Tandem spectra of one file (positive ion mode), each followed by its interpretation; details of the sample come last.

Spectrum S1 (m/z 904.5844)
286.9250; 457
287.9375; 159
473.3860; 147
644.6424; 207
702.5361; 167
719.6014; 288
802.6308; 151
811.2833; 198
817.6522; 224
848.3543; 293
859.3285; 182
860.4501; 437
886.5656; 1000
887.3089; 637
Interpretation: Best ion formula, uncertain: C47H87NO13P+. This ion alone may not settle the call. Some main peaks are unassigned, so the spectrum may be mixed. Observed at 9.7 min.

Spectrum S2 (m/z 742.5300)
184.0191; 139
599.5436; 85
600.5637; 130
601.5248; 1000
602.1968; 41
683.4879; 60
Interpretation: Best ion formula, uncertain: C39H78NNaO8P+. This scan alone may not settle the call. Observed at 39.8 min.

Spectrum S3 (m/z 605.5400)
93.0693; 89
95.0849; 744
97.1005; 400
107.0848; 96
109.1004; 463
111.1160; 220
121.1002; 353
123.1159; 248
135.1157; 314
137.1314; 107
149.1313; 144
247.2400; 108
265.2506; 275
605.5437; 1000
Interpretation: Fragments with one fitting formula: 149.1313 C11H17+, 137.1314 C10H17+, 135.1157 C10H15+, 123.1159 C9H15+, 121.1002 C9H13+, 111.1160 C8H15+, 109.1004 C8H13+, 107.0848 C8H11+, 97.1005 C7H13+, 95.0849 C7H11+, 93.0693 C7H9+. Tentative formulas, best first: C34H73N2O6+ 0.22. Observed at 46.3 min.

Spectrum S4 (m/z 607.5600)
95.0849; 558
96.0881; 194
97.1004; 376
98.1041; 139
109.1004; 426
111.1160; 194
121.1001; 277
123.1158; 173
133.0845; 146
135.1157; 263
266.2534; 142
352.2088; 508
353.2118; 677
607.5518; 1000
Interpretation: Fragments with one fitting formula: 135.1157 C10H15+, 133.0845 C6H13O3+, 123.1158 C9H15+, 121.1001 C9H13+, 111.1160 C8H15+, 109.1004 C8H13+, 97.1004 C7H13+, 95.0849 C7H11+. Often a marker: 133.0845 (polyethylene glycol unit); isomers are possible. Observed at 13.4 min.

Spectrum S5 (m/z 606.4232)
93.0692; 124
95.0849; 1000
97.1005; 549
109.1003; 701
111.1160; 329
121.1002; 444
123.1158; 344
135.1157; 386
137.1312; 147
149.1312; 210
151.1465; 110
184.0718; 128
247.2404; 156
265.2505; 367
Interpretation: Fragments with one fitting formula: 151.1465 C11H19+, 149.1312 C11H17+, 137.1312 C10H17+, 135.1157 C10H15+, 123.1158 C9H15+, 121.1002 C9H13+, 111.1160 C8H15+, 109.1003 C8H13+, 97.1005 C7H13+, 95.0849 C7H11+, 93.0692 C7H9+. Tentative formulas, best first: C35H61NO5P+ 0.20. Observed at 23.7 min.

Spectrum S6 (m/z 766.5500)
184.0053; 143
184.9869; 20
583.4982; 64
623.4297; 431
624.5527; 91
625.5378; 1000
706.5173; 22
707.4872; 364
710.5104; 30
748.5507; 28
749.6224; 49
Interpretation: Best ion formula, uncertain: C40H81NO10P+. Class: Glycerophospholipids. This scan alone may not settle the call. Observed at 36.2 min.
Peaks:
624.5527 C38H74NO5+
625.5378 C38H73O6+

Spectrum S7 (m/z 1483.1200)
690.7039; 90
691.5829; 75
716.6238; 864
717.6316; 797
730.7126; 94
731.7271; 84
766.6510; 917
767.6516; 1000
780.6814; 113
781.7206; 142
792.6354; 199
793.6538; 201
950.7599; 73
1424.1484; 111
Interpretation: Best ion formula, uncertain: C81H162NO17P2+. Some main peaks are unassigned, so the spectrum may be mixed. Observed at 41.4 min.

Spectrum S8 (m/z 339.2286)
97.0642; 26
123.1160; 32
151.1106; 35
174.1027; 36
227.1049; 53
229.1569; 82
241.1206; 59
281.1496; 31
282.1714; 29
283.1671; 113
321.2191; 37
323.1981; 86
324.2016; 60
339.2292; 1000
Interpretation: Likely formula C23H30O2 ([M+H]+, ion C23H31O2+). Observed at 17.3 min.
Peaks:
97.0642 C6H9O+
123.1160 C9H15+
151.1106 C10H15O+
174.1027 C12H14O+•
227.1049 C15H15O2+
229.1569 C16H21O+
241.1206 C16H17O2+
283.1671 C19H23O2+
321.2191 C23H29O+
323.1981 C22H27O2+
339.2292 precursor

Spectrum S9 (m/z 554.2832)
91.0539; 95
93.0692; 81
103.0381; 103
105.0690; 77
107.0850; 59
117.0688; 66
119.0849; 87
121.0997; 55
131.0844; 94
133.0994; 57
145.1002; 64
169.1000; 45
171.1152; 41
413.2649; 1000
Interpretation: Losses from the precursor: C2H8NO4P to 413.2649. Fragments with one fitting formula: 145.1002 C11H13+, 131.0844 C10H11+, 121.0997 C9H13+, 119.0849 C9H11+, 117.0688 C9H9+, 107.0850 C8H11+, 105.0690 C8H9+, 103.0381 C4H7O3+, 93.0692 C7H9+, 91.0539 C7H7+. Observed at 15.6 min.

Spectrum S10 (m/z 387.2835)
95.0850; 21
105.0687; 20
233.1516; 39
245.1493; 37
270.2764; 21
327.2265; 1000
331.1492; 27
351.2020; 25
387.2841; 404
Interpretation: Tentative formulas, best first: C23H40NaO3+ 0.11. Observed at 21.7 min.

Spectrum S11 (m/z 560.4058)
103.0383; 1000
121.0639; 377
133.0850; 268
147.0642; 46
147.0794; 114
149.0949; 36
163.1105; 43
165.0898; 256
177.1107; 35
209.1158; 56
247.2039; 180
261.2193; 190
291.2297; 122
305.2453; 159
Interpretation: Tentative formulas, best first: C37H54NO3+ 0.80. Assuming C37H54NO3+: fragment formulas: 305.2453 C20H33O2+, 291.2297 C19H31O2+, 261.2193 C18H29O+, 247.2039 C17H27O+, 209.1158 C12H17O3+, 165.0898 C10H13O2+, 163.1105 C11H15O+, 147.0794 C10H11O+, 121.0639 C8H9O+, 103.0383 C4H7O3+. Observed at 16.5 min.

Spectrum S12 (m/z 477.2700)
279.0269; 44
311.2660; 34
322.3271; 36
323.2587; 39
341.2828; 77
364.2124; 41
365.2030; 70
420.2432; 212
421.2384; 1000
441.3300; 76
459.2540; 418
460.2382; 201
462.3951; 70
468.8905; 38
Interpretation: Best ion formula, uncertain: C29H37N2O4+. Observed at 28.7 min.

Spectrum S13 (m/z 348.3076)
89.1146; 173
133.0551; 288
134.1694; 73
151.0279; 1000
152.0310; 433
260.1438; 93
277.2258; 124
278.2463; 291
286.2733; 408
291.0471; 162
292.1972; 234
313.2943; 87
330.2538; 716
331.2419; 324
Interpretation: Best ion formula, uncertain: C19H42NO4+. Some main peaks are unassigned, so the spectrum may be mixed. Observed at 22.4 min.

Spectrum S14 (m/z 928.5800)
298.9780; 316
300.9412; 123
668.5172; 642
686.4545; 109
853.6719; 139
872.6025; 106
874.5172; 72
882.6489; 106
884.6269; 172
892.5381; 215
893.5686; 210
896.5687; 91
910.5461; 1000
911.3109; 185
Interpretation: Best ion formula, uncertain: C47H88NNaO13P+. This ion alone may not settle the call. Observed at 27.0 min.

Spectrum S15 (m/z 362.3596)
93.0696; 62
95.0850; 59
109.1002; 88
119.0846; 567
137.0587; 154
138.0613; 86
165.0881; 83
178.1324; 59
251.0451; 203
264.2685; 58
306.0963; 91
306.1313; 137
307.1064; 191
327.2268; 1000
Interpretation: Fragments with one fitting formula: 119.0846 C9H11+, 109.1002 C8H13+, 95.0850 C7H11+, 93.0696 C7H9+. Observed at 28.9 min.

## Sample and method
Source: Homo sapiens
MS platform: LTQ Orbitrap Velos
Preparation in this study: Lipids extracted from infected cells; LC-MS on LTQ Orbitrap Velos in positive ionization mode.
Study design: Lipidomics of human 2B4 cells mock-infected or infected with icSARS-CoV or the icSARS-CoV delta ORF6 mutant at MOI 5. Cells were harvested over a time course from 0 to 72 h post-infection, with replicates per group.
Strain: 2B4
Material: cells
Treatment: icSARS-CoV delta ORF6 mutant infection
Method: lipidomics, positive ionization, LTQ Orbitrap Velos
Time: 72 h post-infection
Dose: MOI 5
Dataset: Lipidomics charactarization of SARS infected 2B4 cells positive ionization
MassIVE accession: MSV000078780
